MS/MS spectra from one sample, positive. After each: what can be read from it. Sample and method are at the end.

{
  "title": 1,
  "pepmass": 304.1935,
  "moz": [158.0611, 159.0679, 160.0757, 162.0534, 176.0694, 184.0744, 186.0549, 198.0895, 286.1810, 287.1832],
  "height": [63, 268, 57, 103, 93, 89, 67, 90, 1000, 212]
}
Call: Tentative composition C18H26NO3+. Estimated probability 0.61. It comes off at 235 s.
Peaks:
  158.0611 C10H8NO+ loss of C8H18O2
  160.0757 C10H10NO+ loss of C8H16O2
  162.0534 C9H8NO2+ loss of C9H18O
  176.0694 C10H10NO2+ loss of C8H16O
  286.1810 C18H24NO2+ loss of H2O

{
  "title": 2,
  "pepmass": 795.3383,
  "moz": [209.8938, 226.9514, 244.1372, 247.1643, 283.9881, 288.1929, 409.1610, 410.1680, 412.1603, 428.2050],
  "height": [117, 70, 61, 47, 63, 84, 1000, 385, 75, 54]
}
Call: Likely formula C22H26O6 ([2M+Na]+, ion C44H52NaO12+). This ion alone may not settle the call. Estimated probability 0.72. It comes off at 243 s.
Peaks:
  247.1643 C14H24NaO2+

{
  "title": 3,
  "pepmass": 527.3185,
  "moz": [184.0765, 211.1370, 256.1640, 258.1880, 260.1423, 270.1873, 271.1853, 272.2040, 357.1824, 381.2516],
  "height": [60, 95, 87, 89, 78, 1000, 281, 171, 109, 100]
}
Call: Tentative composition C26H48NaO9+. A better scan would help confirm this. Much of the strong signal is not assigned to this ion. It comes off at 250 s.

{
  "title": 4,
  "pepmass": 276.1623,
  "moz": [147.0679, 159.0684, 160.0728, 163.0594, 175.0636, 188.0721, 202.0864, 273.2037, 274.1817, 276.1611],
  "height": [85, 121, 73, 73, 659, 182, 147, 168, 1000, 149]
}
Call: Likely formula C16H21NO3 ([M+H]+, ion C16H22NO3+). It comes off at 251 s.

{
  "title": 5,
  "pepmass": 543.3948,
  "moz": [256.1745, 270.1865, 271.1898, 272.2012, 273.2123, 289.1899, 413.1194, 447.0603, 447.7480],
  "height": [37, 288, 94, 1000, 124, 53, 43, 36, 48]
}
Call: Tentative composition C36H51N2O2+. Estimated probability 0.77. It comes off at 270 s.
Peaks:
  270.1865 C18H24NO+
  272.2012 C18H26NO+
  289.1899 C17H25N2O2+

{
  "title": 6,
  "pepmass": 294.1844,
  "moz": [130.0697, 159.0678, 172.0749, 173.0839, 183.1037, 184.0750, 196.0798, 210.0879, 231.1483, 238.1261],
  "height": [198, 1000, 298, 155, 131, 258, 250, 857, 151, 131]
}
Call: Tentative composition C20H24NO+. A better scan would help confirm this. Much of the strong signal is not assigned to this ion. It comes off at 271 s.

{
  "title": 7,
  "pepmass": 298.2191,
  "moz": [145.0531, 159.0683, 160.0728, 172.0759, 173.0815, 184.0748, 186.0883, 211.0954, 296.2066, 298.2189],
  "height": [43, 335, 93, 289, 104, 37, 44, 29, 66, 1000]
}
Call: Likely formula C20H27NO ([M+H]+, ion C20H28NO+). A better scan would help confirm this. Estimated probability 0.79. It comes off at 272 s.
Ranked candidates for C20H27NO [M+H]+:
  2-[(Z)-undec-4-enyl]-1H-quinolin-4-one, CCCCCCC=CCCCc1cc(=O)c2ccccc2[nH]1 0.26
  other 0.74
Peaks:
  172.0759 C11H10NO+ loss of C9H18
  184.0748 C12H10NO+ loss of C8H18
  298.2189 precursor

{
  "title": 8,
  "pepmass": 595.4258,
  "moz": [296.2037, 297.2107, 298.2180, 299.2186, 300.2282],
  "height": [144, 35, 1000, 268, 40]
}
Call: Tentative composition C40H55N2O2+. Estimated probability 0.81. It comes off at 283 s.
Peaks:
  296.2037 C20H26NO+
  298.2180 C20H28NO+

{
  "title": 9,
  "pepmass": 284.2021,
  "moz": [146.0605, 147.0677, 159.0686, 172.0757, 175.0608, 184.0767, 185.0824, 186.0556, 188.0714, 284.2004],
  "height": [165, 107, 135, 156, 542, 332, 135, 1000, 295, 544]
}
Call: Probably not a sample metabolite as such: calcium adduct ion, CaC13H30N3O+. Estimated probability 0.91. It comes off at 285 s.

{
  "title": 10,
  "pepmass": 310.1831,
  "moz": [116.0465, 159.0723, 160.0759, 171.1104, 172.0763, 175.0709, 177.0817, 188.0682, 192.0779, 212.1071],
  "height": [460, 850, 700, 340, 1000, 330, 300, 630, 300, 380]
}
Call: Tentative composition C20H24NO2+. A better scan would help confirm this. Much of the strong signal is not assigned to this ion. It comes off at 287 s.

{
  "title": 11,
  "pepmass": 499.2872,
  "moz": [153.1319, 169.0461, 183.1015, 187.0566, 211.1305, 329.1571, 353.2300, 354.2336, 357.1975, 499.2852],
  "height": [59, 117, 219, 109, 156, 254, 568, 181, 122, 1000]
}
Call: [M+Na]+ of C24H44O9; a weak lead is CCCCCCCC(CC(=O)O)OC(=O)CC(CCCCC)OC1OC(C)C(O)C(O)C1O or something close to it. Estimated probability 0.52. It comes off at 287 s.
Ranked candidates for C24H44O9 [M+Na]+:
  CCCCCCCC(CC(=O)O)OC(=O)CC(CCCCC)OC1OC(C)C(O)C(O)C1O 0.14
  CCCCCCCC(CC(=O)OC(CCCCC)CC(=O)O)OC1OC(C)C(O)C(O)C1O (in silico) 0.05
  other 0.81
Peaks:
  169.0461 C6H10NaO4+
  183.1015 C10H15O3+
  187.0566 C6H12NaO5+
  353.2300 C18H34NaO5+ loss of C6H10O4
  499.2852 precursor

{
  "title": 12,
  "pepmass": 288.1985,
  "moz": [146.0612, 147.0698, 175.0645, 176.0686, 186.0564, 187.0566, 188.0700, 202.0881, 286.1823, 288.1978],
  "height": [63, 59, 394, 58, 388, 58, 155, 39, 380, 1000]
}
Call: Probably not a sample metabolite as such: calcium adduct ion, CaC17H30N+. Estimated probability 0.56. It comes off at 288 s.

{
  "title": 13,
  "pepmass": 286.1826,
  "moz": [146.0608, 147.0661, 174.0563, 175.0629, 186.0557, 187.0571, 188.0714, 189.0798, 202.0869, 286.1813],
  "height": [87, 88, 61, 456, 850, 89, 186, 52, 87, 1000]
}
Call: Probably not a sample metabolite as such: calcium adduct ion, CaC15H29NNa+. Estimated probability 0.79. It comes off at 290 s.

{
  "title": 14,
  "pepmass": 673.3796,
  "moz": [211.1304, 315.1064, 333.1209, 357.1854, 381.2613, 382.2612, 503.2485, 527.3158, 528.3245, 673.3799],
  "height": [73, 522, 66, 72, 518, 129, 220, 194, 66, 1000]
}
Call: [M+Na]+ of C32H58O13; a weak lead is Rha-Rha-C10-C10, CCCCCCCC(CC(=O)O)OC(=O)CC(CCCCCCC)OC1OC(C)C(O)C(O)C1OC1OC(C)C(O)C(O)C1O or something close to it. Estimated probability 0.66. It comes off at 297 s.
Ranked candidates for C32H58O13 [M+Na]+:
  Rha-Rha-C10-C10, CCCCCCCC(CC(=O)O)OC(=O)CC(CCCCCCC)OC1OC(C)C(O)C(O)C1OC1OC(C)C(O)C(O)C1O 0.66
  CCCCCCCC(CC(=O)O)OC(=O)CC(CCCCCCC)OC1OC(C)C(O)C(OC2OC(C)C(O)C(O)C2O)C1O 0.06
  CCCCCCCC(CC(=O)O)OC(=O)CC(CCCCCCC)OC1(OC2OC(C)C(O)C(O)C2O)COC(C)C(O)C1O 0.05
  CCCCCC(C)C(CC(=O)O)OC(=O)CC(OC1OC(C)C(O)C(O)C1OC1OC(C)C(O)C(O)C1O)C(C)CCCCC 0.04
  other 0.19
Peaks:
  333.1209 C14H21O9+
  527.3158 C26H48NaO9+ loss of C6H10O4
  673.3799 precursor

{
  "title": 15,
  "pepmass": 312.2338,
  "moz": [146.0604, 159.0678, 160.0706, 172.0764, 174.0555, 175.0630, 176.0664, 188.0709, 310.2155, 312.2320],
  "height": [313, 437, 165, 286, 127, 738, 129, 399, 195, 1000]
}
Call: Tentative composition C21H30NO+. A better scan would help confirm this. It comes off at 299 s.

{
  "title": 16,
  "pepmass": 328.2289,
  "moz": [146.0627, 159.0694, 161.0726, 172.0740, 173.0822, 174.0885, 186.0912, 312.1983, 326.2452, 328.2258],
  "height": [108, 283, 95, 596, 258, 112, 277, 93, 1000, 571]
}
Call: Likely formula C21H29NO2 ([M+H]+, ion C21H30NO2+). Estimated probability 0.83. It comes off at 299 s.
Ranked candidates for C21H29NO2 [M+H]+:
  CCCCCCC=CCCCCc1cc(O)c2ccccc2[n+]1[O-] (in silico) 0.12
  other 0.88
Peaks:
  172.0740 C11H10NO+ loss of C10H20O
  186.0912 C12H12NO+ loss of C9H18O
  312.1983 C20H26NO2+ loss of CH4
  328.2258 precursor

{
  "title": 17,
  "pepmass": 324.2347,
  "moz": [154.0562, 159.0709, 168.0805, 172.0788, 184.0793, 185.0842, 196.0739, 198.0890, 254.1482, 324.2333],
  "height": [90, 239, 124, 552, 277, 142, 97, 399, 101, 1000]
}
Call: Tentative composition C22H30NO+. A better scan would help confirm this. It comes off at 301 s.

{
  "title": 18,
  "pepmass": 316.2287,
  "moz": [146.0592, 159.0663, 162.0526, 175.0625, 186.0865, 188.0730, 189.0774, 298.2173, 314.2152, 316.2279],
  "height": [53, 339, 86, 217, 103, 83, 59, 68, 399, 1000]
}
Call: Likely formula C20H29NO2 ([M+H]+, ion C20H30NO2+). Estimated probability 0.97. It comes off at 303 s.
Ranked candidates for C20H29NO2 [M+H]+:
  1-hydroxy-2-undecylquinolin-4-one, CCCCCCCCCCCc1cc(=O)c2ccccc2n1O 0.46
  3-hydroxy-2-undecyl-1H-quinolin-4-one, CCCCCCCCCCCc1[nH]c2ccccc2c(=O)c1O 0.06
  2-decyl-1-hydroxy-3-methylquinolin-4-one, CCCCCCCCCCc1c(C)c(=O)c2ccccc2n1O 0.04
  other 0.44
Peaks:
  146.0592 C9H8NO+ loss of C11H22O
  298.2173 C20H28NO+ loss of H2O
  316.2279 precursor

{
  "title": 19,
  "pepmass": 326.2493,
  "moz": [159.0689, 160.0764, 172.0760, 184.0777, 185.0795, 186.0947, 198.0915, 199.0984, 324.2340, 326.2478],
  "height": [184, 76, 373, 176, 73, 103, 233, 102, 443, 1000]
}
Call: Likely formula C22H31NO ([M+H]+, ion C22H32NO+). Estimated probability 0.93. It comes off at 307 s.
Ranked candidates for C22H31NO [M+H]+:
  2-[(E)-tridec-4-enyl]-1H-quinolin-4-one, CCCCCCCCC=CCCCc1cc(=O)c2ccccc2[nH]1 0.30
  other 0.70
Peaks:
  160.0764 C10H10NO+ loss of C12H22
  172.0760 C11H10NO+ loss of C11H22
  184.0777 C12H10NO+ loss of C10H22
  198.0915 C13H12NO+ loss of C9H20
  326.2478 precursor

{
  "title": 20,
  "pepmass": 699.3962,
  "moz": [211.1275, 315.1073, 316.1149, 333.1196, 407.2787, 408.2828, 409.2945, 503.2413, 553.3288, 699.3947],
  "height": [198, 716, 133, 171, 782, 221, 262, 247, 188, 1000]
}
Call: Likely formula C34H60O13 ([M+Na]+, ion C34H60NaO13+). Estimated probability 0.93. It comes off at 311 s.
Ranked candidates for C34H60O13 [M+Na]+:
  CCCCCCCC=CC(CC(=O)O)OC(=O)CC(CCCCCCC)OC1OC(C)C(O)C(O)C1OC1OC(C)C(O)C(O)C1O (in silico) 0.12
  other 0.88
Peaks:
  333.1196 C14H21O9+
  503.2413 C22H40NaO11+ loss of C12H20O2
  553.3288 C28H50NaO9+ loss of C6H10O4
  699.3947 precursor

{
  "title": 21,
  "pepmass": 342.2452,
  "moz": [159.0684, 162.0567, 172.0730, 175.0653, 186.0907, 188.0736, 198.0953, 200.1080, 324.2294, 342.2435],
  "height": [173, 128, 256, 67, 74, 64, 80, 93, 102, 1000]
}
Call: Tentative composition C22H32NO2+. It comes off at 314 s.

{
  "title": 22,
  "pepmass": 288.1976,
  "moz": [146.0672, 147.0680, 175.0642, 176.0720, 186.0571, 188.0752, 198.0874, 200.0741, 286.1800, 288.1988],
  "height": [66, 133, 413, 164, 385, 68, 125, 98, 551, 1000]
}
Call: Composition C18H26NO2+; not identified further. It comes off at 316 s.

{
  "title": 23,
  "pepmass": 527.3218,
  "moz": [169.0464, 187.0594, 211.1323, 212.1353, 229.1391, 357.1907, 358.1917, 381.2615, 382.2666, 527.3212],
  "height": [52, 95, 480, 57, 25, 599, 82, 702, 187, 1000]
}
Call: [M+Na]+ of C26H48O9; probably Rha-C10-C10, CCCCCCCC(CC(=O)O)OC(=O)CC(CCCCCCC)OC1OC(C)C(O)C(O)C1O or a near isomer. Estimated probability 0.81. It comes off at 317 s.
Ranked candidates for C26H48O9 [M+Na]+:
  Rha-C10-C10, CCCCCCCC(CC(=O)O)OC(=O)CC(CCCCCCC)OC1OC(C)C(O)C(O)C1O 0.81
  other 0.19
Peaks:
  169.0464 C6H10NaO4+
  381.2615 C20H38NaO5+ loss of C6H10O4
  527.3212 precursor

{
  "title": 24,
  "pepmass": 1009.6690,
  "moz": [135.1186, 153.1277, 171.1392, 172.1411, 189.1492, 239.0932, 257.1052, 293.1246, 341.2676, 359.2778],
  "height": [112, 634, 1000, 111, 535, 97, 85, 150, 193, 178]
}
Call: [2M+H]+ of C26H48O9; a weak lead is Rha-C10-C10, CCCCCCCC(CC(=O)O)OC(=O)CC(CCCCCCC)OC1OC(C)C(O)C(O)C1O or something close to it. This ion alone may not settle the call. Estimated probability 0.63. It comes off at 318 s.
Peaks:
  135.1186 C10H15+
  153.1277 C10H17O+
  171.1392 C10H19O2+
  189.1492 C10H21O3+
  239.0932 C12H15O5+
  293.1246 C12H21O8+
  341.2676 C20H37O4+
  359.2778 C20H39O5+

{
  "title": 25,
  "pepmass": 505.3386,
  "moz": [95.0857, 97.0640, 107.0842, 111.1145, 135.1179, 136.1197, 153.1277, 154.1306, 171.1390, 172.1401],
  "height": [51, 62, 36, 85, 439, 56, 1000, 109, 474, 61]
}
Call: [M+H]+ of C26H48O9; probably Rha-C10-C10, CCCCCCCC(CC(=O)O)OC(=O)CC(CCCCCCC)OC1OC(C)C(O)C(O)C1O or a near isomer. Likely class: Fatty Acyls. Estimated probability 0.80. It comes off at 318 s.
Ranked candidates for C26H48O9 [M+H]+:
  Rha-C10-C10, CCCCCCCC(CC(=O)O)OC(=O)CC(CCCCCCC)OC1OC(C)C(O)C(O)C1O 0.80
  other 0.20
Peaks:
  95.0857 C7H11+
  97.0640 C6H9O+
  135.1179 C10H15+
  153.1277 C10H17O+
  171.1390 C10H19O2+

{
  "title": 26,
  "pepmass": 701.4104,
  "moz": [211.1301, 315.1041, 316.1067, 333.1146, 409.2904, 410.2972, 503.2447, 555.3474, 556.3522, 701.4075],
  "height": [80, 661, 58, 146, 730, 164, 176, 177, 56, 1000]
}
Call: [M+Na]+ of C34H62O13; a weak lead is CCCCCCCCCC(CC(=O)O)OC(=O)CC(CCCCCCC)OC1OC(C)C(O)C(O)C1OC1OC(C)C(O)C(O)C1O or something close to it. Likely class: Fatty Acyls. Estimated probability 0.52. It comes off at 324 s.
Ranked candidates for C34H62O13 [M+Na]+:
  CCCCCCCCCC(CC(=O)O)OC(=O)CC(CCCCCCC)OC1OC(C)C(O)C(O)C1OC1OC(C)C(O)C(O)C1O 0.38
  other 0.62
Peaks:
  211.1301 C10H20NaO3+
  555.3474 C28H52NaO9+ loss of C6H10O4
  701.4075 precursor

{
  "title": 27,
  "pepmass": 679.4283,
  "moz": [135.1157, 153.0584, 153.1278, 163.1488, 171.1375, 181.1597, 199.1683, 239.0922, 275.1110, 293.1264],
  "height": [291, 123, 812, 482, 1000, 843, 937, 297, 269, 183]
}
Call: [M+H]+ of C34H62O13; a weak lead is CCCCCCCCCC(CC(=O)O)OC(=O)CC(CCCCCCC)OC1OC(C)C(O)C(O)C1OC1OC(C)C(O)C(O)C1O or something close to it. Estimated probability 0.52. It comes off at 324 s.
Ranked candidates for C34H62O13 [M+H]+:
  CCCCCCCCCC(CC(=O)O)OC(=O)CC(CCCCCCC)OC1OC(C)C(O)C(O)C1OC1OC(C)C(O)C(O)C1O 0.16
  CCCCCCCCCC(CC(=O)OC(CCCCCCC)CC(=O)O)OC1OC(C)C(O)C(O)C1OC1OC(C)C(O)C(O)C1O 0.14
  CCCCCCCCCC(CC(=O)O)OC(=O)CC(CCCCCCC)OC1OC(C)C(O)C(OC2OC(C)C(O)C(O)C2O)C1O 0.04
  other 0.66
Peaks:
  135.1157 C10H15+
  153.1278 C10H17O+
  163.1488 C12H19+
  171.1375 C10H19O2+
  181.1597 C12H21O+
  199.1683 C12H23O2+
  239.0922 C12H15O5+
  275.1110 C12H19O7+
  293.1264 C12H21O8+

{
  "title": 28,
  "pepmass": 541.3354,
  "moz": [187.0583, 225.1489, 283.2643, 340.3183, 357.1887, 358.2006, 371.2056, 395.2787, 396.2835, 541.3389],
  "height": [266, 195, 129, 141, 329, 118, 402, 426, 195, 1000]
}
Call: Tentative composition C27H50NaO9+. Estimated probability 0.55. It comes off at 330 s.
Ranked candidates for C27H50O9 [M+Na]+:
  CCCCCCCC(CC(=O)OC(CCCCCCC)CC(=O)O)OCC1OC(C)C(O)C(O)C1O 0.14
  CCCCCCCC(COC1OC(C)C(O)C(O)C1O)CC(=O)OC(CCCCCCC)CC(=O)O 0.09
  other 0.77
Peaks:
  225.1489 C13H21O3+
  283.2643 C18H35O2+
  541.3389 precursor

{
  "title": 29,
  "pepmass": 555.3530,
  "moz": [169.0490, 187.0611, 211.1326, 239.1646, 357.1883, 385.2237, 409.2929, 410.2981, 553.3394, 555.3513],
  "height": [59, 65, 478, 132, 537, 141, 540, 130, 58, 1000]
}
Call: [M+Na]+ of C28H52O9; a weak lead is CCCCCCCCCC(CC(=O)O)OC(=O)CC(CCCCCCC)OC1OC(C)C(O)C(O)C1O or something close to it. Estimated probability 0.51. It comes off at 342 s.
Ranked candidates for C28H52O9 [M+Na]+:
  CCCCCCCCCC(CC(=O)O)OC(=O)CC(CCCCCCC)OC1OC(C)C(O)C(O)C1O 0.41
  CCCCCCCCCC(CC(=O)OC(CCCCCCC)CC(=O)O)OC1OC(C)C(O)C(O)C1O 0.14
  other 0.45
Peaks:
  187.0611 C8H11O5+
  239.1646 C14H23O3+
  409.2929 C22H42NaO5+ loss of C6H10O4
  555.3513 precursor

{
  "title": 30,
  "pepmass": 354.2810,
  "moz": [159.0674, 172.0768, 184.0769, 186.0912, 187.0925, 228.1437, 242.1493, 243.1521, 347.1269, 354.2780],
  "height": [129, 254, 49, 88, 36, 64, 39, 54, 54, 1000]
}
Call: Tentative composition C24H36NO+. A better scan would help confirm this. Estimated probability 0.80. It comes off at 347 s.
Ranked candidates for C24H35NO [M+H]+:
  1-methyl-2-[(Z)-tetradec-3-enyl]quinolin-4-one, CCCCCCCCCCC=CCCc1cc(=O)c2ccccc2n1C 0.11
  1-methyl-2-[(Z)-tetradec-4-enyl]quinolin-4-one, CCCCCCCCCC=CCCCc1cc(=O)c2ccccc2n1C 0.07
  1-methyl-2-[(Z)-tetradec-5-enyl]quinolin-4-one, CCCCCCCCC=CCCCCc1cc(=O)c2ccccc2n1C 0.04
  CCCCCC=CCCCCCCCCc1cc(=O)c2ccccc2[nH]1 (in silico) 0.03
  other 0.75
Peaks:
  172.0768 C11H10NO+ loss of C13H26
  184.0769 C12H10NO+ loss of C12H26
  186.0912 C12H12NO+ loss of C12H24
  354.2780 precursor

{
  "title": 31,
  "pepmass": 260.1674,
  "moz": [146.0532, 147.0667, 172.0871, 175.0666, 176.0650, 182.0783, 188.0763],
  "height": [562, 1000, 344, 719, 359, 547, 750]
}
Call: [M+H]+ of C16H21NO2; best candidate, uncertain: 2-heptyl-3-hydroxy-4(1H)-Quinolone, CCCCCCCc1nc2ccccc2c(O)c1O. It comes off at 347 s.

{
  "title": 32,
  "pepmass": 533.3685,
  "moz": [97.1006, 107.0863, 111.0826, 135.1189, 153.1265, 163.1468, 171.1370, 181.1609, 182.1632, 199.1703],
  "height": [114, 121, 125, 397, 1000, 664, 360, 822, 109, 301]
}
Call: Likely formula C28H52O9 ([M+H]+, ion C28H53O9+). Estimated probability 0.96. It comes off at 349 s.
Ranked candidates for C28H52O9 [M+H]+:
  CCCCCCCCCC(CC(=O)O)OC(=O)CC(CCCCCCC)OC1OC(C)C(O)C(O)C1O 0.30
  CCCCCCCCCC(CC(=O)OC(CCCCCCC)CC(=O)O)OC1OC(C)C(O)C(O)C1O 0.25
  other 0.45
Peaks:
  97.1006 C7H13+
  107.0863 C8H11+
  153.1265 C10H17O+
  163.1468 C12H19+
  171.1370 C10H19O2+
  199.1703 C12H23O2+

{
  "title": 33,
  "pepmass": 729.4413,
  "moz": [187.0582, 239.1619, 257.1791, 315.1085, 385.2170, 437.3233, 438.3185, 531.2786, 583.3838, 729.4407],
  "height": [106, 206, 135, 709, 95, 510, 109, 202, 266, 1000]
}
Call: Likely formula C36H66O13 ([M+Na]+, ion C36H66NaO13+). A better scan would help confirm this. Estimated probability 0.79. It comes off at 355 s.
Ranked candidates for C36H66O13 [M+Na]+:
  CCCCCCCCCC(CC(=O)O)OC(=O)CC(CCCCCCCCC)OC1OC(C)C(O)C(O)C1OC1OC(C)C(O)C(O)C1O 0.35
  other 0.65

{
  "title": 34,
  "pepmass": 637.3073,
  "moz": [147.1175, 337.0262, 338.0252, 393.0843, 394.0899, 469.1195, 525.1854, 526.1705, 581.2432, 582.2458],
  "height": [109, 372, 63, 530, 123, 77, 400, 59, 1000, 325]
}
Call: Tentative composition C33H51O8P2+. Estimated probability 0.58. It comes off at 376 s.
Ranked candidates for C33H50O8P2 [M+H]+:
  CC(C)(C)c1ccc(OP2(=O)OCC3(CO2)COP(=O)(Oc2ccc(C(C)(C)C)cc2C(C)(C)C)OC3)c(C(C)(C)C)c1 0.47
  other 0.53
Peaks:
  147.1175 C11H15+
  393.0843 C15H23O8P2+
  469.1195 C21H27O8P2+ loss of C12H24
  525.1854 C25H35O8P2+ loss of C8H16
  581.2432 C29H43O8P2+ loss of C4H8

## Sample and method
Species: Pseudomonas aeruginosa
Instrument: microTOF LC
Extract: ethyl acetate/methanol
Genotype: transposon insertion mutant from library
Strain: PA14
Project: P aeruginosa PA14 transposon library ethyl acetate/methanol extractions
